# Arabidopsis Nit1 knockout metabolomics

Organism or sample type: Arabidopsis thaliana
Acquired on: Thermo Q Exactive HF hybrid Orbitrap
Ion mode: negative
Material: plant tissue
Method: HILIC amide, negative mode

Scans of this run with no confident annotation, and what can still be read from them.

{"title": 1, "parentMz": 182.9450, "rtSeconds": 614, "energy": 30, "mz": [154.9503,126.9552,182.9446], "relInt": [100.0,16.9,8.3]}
Reads as inorganic or metal-containing ion. A better scan would help confirm this.

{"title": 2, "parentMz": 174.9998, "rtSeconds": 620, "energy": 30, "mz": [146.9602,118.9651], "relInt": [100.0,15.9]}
Reads as inorganic or metal-containing ion. A better scan would help confirm this. The spectrum may be mixed.

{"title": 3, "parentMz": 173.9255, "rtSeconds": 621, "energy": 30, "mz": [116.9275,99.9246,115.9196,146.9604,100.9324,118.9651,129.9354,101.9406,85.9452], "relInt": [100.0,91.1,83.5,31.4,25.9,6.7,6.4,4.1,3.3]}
Reads as inorganic or metal-containing ion.

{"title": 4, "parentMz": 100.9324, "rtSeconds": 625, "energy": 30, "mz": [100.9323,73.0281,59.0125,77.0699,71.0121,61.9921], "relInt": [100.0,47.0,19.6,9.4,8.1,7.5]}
Formula: undetermined. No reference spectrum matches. The spectrum may be mixed.

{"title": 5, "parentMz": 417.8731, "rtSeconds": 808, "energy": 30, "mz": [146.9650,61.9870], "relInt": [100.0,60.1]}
Reads as inorganic or metal-containing ion.
